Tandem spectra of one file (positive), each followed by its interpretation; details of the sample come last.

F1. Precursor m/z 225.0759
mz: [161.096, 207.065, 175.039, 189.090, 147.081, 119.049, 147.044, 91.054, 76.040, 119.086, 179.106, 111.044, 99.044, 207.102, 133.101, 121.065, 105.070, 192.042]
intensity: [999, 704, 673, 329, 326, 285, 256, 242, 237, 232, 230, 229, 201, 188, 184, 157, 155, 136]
The ion is C11H13O5+. Estimated probability 1.00. Retention time: 2.2 min.
Fragment ions: 91.054: C7H7+ | 99.044: C5H7O2+ | 105.070: C8H9+ | 111.044: C6H7O2+ | 119.049: C8H7O+ | 119.086: C9H11+ | 121.065: C8H9O+ | 147.044: C9H7O2+ (C2H6O3 lost) | 147.081: C10H11O+ (CH2O4 lost) | 175.039: C10H7O3+ (CH6O2 lost) | 192.042: C10H8O4+• | 207.065: C11H11O4+ (H2O lost)

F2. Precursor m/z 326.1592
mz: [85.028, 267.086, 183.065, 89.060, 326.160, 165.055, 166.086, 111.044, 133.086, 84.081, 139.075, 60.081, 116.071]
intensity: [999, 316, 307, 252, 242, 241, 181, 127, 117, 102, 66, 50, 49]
Ion C16H24NO6+, likely [M+H]+ of C16H23NO6; structure open. Estimated probability 0.72. Retention time: 2.2 min.
Fragment ions: 60.081: C3H10N+ | 84.081: C5H10N+ | 85.028: C4H5O2+ | 89.060: C4H9O2+ | 111.044: C6H7O2+ | 116.071: C5H10NO2+ | 133.086: C6H13O3+ | 139.075: C8H11O2+ | 165.055: C9H9O3+ | 166.086: C9H12NO2+ | 183.065: C9H11O4+ | 267.086: C13H15O6+ (C3H9N lost) | 326.160: C16H24NO6+ (precursor)

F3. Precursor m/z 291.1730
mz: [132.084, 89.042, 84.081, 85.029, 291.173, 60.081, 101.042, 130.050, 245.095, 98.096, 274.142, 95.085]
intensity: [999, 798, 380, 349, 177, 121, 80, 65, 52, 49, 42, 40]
Ion C13H27N2O3S+, likely [M+H]+ of C13H26N2O3S; structure open. Estimated probability 0.81. Retention time: 2.2 min.
Fragment ions: 60.081: C3H10N+ | 84.081: C5H10N+ | 85.029: C4H5O2+ | 89.042: C4H9S+ | 95.085: C7H11+ | 98.096: C6H12N+ | 101.042: C5H9S+ | 130.050: C5H8NO3+ | 132.084: C6H14NS+ | 291.173: C13H27N2O3S+ (precursor)

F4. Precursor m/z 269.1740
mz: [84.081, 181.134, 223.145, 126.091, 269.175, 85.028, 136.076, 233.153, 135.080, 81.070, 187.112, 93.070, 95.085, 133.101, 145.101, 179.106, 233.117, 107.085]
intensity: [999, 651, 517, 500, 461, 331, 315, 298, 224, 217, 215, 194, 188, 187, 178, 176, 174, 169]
Neutral losses: 2 H2O to 233.153. Fragments with one fitting formula: 135.080 C9H11O+, 133.101 C10H13+, 107.085 C8H11+, 95.085 C7H11+, 93.070 C7H9+, 85.028 C4H5O2+, 84.081 C5H10N+, 81.070 C6H9+. Commonly read as 84.081 (lysine or pipecolate immonium), though other structures fit. Retention time: 2.3 min.

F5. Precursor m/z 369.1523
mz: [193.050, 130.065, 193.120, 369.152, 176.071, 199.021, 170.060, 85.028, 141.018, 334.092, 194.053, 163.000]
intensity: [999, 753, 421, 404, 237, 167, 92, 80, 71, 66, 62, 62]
Ion C16H26NaO8+, likely [M+Na]+ of C16H26O8; structure open. Estimated probability 0.86. Retention time: 2.4 min.
Fragment ions: 85.028: C4H5O2+ | 141.018: C6H5O4+ | 163.000: C6H4NaO4+ | 193.050: C10H9O4+ | 193.120: C10H18NaO2+ | 199.021: C6H8NaO6+ | 369.152: C16H26NaO8+ (precursor)

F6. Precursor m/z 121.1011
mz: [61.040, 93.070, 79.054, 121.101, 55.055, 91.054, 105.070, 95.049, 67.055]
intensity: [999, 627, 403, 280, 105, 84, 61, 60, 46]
Tentative composition C9H13+. Estimated probability 0.66. Retention time: 2.5 min.
Fragment ions: 55.055: C4H7+ (C5H6 lost) | 67.055: C5H7+ (C4H6 lost) | 79.054: C6H7+ (C3H6 lost) | 91.054: C7H7+ (C2H6 lost) | 93.070: C7H9+ (C2H4 lost) | 105.070: C8H9+ (CH4 lost) | 121.101: C9H13+ (precursor)

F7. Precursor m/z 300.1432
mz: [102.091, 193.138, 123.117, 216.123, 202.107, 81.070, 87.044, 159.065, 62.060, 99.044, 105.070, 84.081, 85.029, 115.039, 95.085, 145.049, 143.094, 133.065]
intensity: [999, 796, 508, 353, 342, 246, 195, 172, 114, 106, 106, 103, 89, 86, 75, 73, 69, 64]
Tentative composition C14H22NO6+. Another ion of the same compound would help confirm this. Estimated probability 0.52. Retention time: 2.7 min.
Fragment ions: 62.060: C2H8NO+ | 81.070: C6H9+ | 84.081: C5H10N+ | 85.029: C4H5O2+ | 87.044: C4H7O2+ | 95.085: C7H11+ | 99.044: C5H7O2+ | 102.091: C5H12NO+ | 105.070: C8H9+ | 115.039: C5H7O3+ | 123.117: C9H15+ | 133.065: C9H9O+ | 145.049: C6H9O4+ | 159.065: C7H11O4+ | 202.107: C9H16NO4+ (C5H6O2 lost) | 216.123: C10H18NO4+ (C4H4O2 lost)

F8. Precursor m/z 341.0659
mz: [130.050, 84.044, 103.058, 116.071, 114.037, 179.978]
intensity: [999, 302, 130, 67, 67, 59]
[M+H]+ of C11H20N2O4S3; best candidate, uncertain: Thujan-3-ol, CC(=O)NC(CSC(S)=NCCCC[S+](C)[O-])C(=O)O. Estimated probability 0.63. Retention time: 2.8 min.
Fragment ions: 84.044: C4H6NO+ | 103.058: C5H11S+ | 114.037: C5H8NS+ | 116.071: C5H10NO2+ | 130.050: C5H8NO3+ | 179.978: C4H6NO3S2+
Candidates for C11H20N2O4S3 [M+H]+, with the chance of each: 63% Thujan-3-ol, CC(=O)NC(CSC(S)=NCCCC[S+](C)[O-])C(=O)O | 37% not listed

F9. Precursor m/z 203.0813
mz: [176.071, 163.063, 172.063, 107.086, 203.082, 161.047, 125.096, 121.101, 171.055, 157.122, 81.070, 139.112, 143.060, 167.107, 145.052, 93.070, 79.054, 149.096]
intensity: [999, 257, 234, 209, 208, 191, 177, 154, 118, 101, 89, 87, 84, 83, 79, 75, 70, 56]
Tentative composition C11H11N2O2+. Estimated probability 0.63. Retention time: 2.8 min.
Fragment ions: 79.054: C6H7+ | 93.070: C7H9+ | 107.086: C8H11+ (C3N2O2 lost) | 143.060: C9H7N2+ (C2H4O2 lost) | 161.047: C9H7NO2+• | 163.063: C9H9NO2+• | 171.055: C10H7N2O+ (CH4O lost) | 172.063: C10H8N2O+• | 176.071: C10H10NO2+ (HCN lost) | 203.082: C11H11N2O2+ (precursor)

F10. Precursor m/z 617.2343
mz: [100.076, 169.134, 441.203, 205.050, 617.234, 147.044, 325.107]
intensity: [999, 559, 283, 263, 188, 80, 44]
Ranked ion formulas (unconfirmed): C30H37N2O12+ (score 0.31, explains 91%). Neutral losses: C6H8O6 to 441.203. Fragments with one fitting formula: 169.134 C9H17N2O+, 100.076 C5H10NO+. Retention time: 2.9 min.

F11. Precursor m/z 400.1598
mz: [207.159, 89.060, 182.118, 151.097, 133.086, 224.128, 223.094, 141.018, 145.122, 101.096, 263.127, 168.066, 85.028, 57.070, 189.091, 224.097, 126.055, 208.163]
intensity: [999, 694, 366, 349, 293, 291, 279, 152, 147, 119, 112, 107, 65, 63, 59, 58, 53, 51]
Tentative composition C18H26NO9+. Estimated probability 0.61. Retention time: 2.9 min.
Fragment ions: 57.070: C4H9+ | 85.028: C4H5O2+ | 89.060: C4H9O2+ | 101.096: C6H13O+ | 126.055: C6H8NO2+ | 133.086: C6H13O3+ | 141.018: C6H5O4+ | 145.122: C8H17O2+ | 151.097: C6H15O4+ | 168.066: C8H10NO3+ | 182.118: C10H16NO2+ | 189.091: C12H13O2+ | 224.128: C12H18NO3+ | 263.127: C15H19O4+

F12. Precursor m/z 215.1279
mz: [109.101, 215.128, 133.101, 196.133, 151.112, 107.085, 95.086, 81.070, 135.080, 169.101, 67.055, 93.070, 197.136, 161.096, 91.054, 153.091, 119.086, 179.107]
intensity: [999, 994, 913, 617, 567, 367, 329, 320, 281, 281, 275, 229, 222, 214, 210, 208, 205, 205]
Neutral losses: 2 H2O to 179.107, 3 H2O to 161.096, CH2O2 + H2O to 151.112. Fragments with one fitting formula: 153.091 C9H13O2+, 151.112 C10H15O+, 109.101 C8H13+, 107.085 C8H11+, 95.086 C7H11+, 93.070 C7H9+, 81.070 C6H9+, 67.055 C5H7+. Retention time: 3.0 min.

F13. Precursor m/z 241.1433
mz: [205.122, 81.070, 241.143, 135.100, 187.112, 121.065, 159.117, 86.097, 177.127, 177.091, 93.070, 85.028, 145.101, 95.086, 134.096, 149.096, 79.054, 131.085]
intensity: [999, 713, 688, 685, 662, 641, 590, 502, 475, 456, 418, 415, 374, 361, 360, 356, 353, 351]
Neutral losses: 2 H2O to 205.122, 3 H2O to 187.112, CH2O2 + H2O to 177.127, C6H10O4 to 95.086. Fragments with one fitting formula: 149.096 C10H13O+, 134.096 C9H12N+, 121.065 C8H9O+, 95.086 C7H11+, 93.070 C7H9+, 86.097 C5H12N+, 85.028 C4H5O2+, 81.070 C6H9+, 79.054 C6H7+. Commonly read as 86.097 (leucine or isoleucine immonium), though other structures fit. Retention time: 3.0 min.

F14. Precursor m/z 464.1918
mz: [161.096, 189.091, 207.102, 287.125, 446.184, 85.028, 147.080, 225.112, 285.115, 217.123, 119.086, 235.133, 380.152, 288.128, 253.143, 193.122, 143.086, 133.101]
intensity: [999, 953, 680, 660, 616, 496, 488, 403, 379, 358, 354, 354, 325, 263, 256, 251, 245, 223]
Ranked ion formulas (unconfirmed): C18H37NNaO7P2+ (score 0.10, explains 100%). Fragments with one fitting formula: 143.086 C11H11+, 133.101 C10H13+, 119.086 C9H11+, 85.028 C4H5O2+. Retention time: 3.0 min.

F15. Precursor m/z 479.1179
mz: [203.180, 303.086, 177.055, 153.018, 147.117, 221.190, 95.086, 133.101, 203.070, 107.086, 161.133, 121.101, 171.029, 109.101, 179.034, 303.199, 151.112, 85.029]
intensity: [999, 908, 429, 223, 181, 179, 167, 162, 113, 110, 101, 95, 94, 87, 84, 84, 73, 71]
The ion is C22H23O12+. Estimated probability 0.98. Retention time: 3.1 min.
Fragment ions: 85.029: C4H5O2+ | 95.086: C7H11+ | 107.086: C8H11+ | 109.101: C8H13+ | 121.101: C9H13+ | 133.101: C10H13+ | 147.117: C11H15+ | 151.112: C10H15O+ | 153.018: C7H5O4+ | 161.133: C12H17+ | 171.029: C7H7O5+ | 177.055: C10H9O3+ | 179.034: C9H7O4+ | 203.070: C12H11O3+ | 303.086: C16H15O6+

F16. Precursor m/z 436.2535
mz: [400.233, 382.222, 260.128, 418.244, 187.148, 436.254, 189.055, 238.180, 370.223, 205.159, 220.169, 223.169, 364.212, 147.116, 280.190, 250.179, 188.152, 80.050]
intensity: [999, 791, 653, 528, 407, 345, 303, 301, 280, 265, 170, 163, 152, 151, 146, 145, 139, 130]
Tentative composition C20H38NO9+. Estimated probability 0.57. Retention time: 3.2 min.
Fragment ions: 80.050: C5H6N+ | 147.116: C11H15+ | 187.148: C14H19+ | 189.055: C11H9O3+ | 205.159: C14H21O+ | 220.169: C14H22NO+ | 223.169: C14H23O2+ | 238.180: C14H24NO2+ | 364.212: C20H30NO5+ (H8O4 lost) | 370.223: C19H32NO6+ (CH6O3 lost) | 382.222: C20H32NO6+ (3 H2O lost) | 400.233: C20H34NO7+ (2 H2O lost) | 418.244: C20H36NO8+ (H2O lost) | 436.254: C20H38NO9+ (precursor)

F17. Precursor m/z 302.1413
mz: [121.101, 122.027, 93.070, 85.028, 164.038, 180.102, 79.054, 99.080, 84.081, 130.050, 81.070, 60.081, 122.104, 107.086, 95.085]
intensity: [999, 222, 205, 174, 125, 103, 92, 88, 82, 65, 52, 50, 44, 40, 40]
Ion C14H24NO4S+, likely [M+H]+ of C14H23NO4S; structure open. Estimated probability 0.74. Retention time: 3.2 min.
Fragment ions: 60.081: C3H10N+ | 79.054: C6H7+ | 81.070: C6H9+ | 84.081: C5H10N+ | 85.028: C4H5O2+ | 93.070: C7H9+ | 95.085: C7H11+ | 99.080: C6H11O+ | 107.086: C8H11+ | 121.101: C9H13+ | 122.027: C3H8NO2S+ | 130.050: C5H8NO3+ | 164.038: C5H10NO3S+ | 180.102: C10H14NO2+

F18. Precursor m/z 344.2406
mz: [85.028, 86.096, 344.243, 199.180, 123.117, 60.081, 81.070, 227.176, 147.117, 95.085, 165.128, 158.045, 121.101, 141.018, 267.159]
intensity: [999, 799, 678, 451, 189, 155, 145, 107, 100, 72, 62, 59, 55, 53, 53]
Fragments with one fitting formula: 147.117 C11H15+, 141.018 C6H5O4+, 123.117 C9H15+, 121.101 C9H13+, 95.085 C7H11+, 86.096 C5H12N+, 85.028 C4H5O2+, 81.070 C6H9+, 60.081 C3H10N+. Commonly read as 86.096 (leucine or isoleucine immonium), 85.028 (the acylcarnitine marker), though other structures fit. Retention time: 3.2 min.

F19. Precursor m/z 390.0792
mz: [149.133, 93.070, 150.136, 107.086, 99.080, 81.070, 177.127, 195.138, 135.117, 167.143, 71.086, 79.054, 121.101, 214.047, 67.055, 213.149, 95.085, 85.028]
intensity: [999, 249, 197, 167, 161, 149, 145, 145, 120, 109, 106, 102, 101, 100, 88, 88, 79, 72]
Ranked ion formulas (unconfirmed): C11H21NO12P+ (score 0.65, explains 85%). Under C11H21NO12P+: fragments: 214.047 C5H13NO6P+, 135.117 C10H15+, 121.101 C9H13+, 107.086 C8H11+, 99.080 C6H11O+, 95.085 C7H11+, 93.070 C7H9+, 85.028 C4H5O2+, 81.070 C6H9+, 79.054 C6H7+, 71.086 C5H11+, 67.055 C5H7+. Neutral losses: C6H8O6 to 214.047. Retention time: 3.3 min.

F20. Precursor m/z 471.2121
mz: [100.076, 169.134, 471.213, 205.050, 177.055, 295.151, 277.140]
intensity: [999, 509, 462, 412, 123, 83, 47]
Tentative composition C25H31N2O7+. Estimated probability 0.63. Retention time: 3.3 min.
Fragment ions: 100.076: C5H10NO+ | 169.134: C9H17N2O+ | 177.055: C10H9O3+ | 205.050: C11H9O4+ | 277.140: C11H21N2O6+ | 295.151: C11H23N2O7+ | 471.213: C25H31N2O7+ (precursor)

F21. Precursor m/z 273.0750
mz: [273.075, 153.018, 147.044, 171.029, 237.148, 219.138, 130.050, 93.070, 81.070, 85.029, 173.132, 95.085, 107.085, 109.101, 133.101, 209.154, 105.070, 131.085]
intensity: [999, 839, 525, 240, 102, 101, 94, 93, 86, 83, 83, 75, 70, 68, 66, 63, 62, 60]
[M+H]+ of C15H12O5; probably Naringenin chalcone, O=C(C=Cc1ccc(O)cc1)c1c(O)cc(O)cc1O or a near isomer. Estimated probability 0.81. Retention time: 3.3 min.
Fragment ions: 85.029: C4H5O2+ | 93.070: C7H9+ | 105.070: C8H9+ | 147.044: C9H7O2+ | 153.018: C7H5O4+ | 171.029: C7H7O5+ | 273.075: C15H13O5+ (precursor)
Candidates for C15H12O5 [M+H]+, with the chance of each: 30% naringenin, O=C1CC(c2ccc(O)cc2)Oc2cc(O)cc(O)c21 | 23% Naringenin chalcone, O=C(C=Cc1ccc(O)cc1)c1c(O)cc(O)cc1O | 47% not listed

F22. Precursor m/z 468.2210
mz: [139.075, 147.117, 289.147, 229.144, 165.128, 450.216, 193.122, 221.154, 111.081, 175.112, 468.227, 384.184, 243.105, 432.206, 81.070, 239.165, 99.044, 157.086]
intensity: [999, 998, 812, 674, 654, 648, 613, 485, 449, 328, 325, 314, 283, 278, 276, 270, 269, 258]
Fragments with one fitting formula: 165.128 C11H17O+, 157.086 C8H13O3+, 147.117 C11H15+, 111.081 C7H11O+, 99.044 C5H7O2+, 81.070 C6H9+. Retention time: 3.4 min.

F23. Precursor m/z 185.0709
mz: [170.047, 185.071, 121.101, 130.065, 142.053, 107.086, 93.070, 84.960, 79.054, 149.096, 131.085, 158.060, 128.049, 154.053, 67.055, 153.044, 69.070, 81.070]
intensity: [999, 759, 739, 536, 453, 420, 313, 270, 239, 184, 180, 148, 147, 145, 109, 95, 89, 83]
Ion C11H9N2O+, likely [M+H]+ of C11H8N2O; structure open. Retention time: 3.4 min.

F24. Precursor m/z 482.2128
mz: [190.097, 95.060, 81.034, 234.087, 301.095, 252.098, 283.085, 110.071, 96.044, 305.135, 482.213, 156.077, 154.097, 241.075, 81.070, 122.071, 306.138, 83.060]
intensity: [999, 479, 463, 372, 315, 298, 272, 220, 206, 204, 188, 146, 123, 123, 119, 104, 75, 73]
Ranked ion formulas (unconfirmed): C22H32N3O9+ (score 0.60, explains 91%). Top candidate: [M+H]+ of C22H31N3O9. Under C22H32N3O9+: main product ions: 305.135 C12H21N2O7+, 252.098 C11H14N3O4+, 241.075 C17H9N2+, 234.087 C11H12N3O3+, 190.097 C10H12N3O+, 156.077 C6H10N3O2+, 154.097 C7H12N3O+, 122.071 C6H8N3+, 110.071 C5H8N3+, 96.044 C5H6NO+, 95.060 C5H7N2+, 83.060 C4H7N2+, 81.070 C6H9+, 81.034 C5H5O+. Retention time: 3.4 min.

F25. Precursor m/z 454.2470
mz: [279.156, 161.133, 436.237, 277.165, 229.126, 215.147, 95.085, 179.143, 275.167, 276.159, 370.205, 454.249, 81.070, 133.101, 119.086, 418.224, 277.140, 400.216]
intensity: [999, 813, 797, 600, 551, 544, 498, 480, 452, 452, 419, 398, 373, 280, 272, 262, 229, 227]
Neutral losses: H2O to 436.237, 3 H2O to 400.216. Fragments with one fitting formula: 161.133 C12H17+, 133.101 C10H13+, 119.086 C9H11+, 95.085 C7H11+, 81.070 C6H9+. Retention time: 3.4 min.

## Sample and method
Organism or sample type: Homo sapiens
Acquired on: Q Exactive
Method: C18 RP-UHPLC, positive mode, Q Exactive
Material: urine
Title: IIN - Seed Urine Data
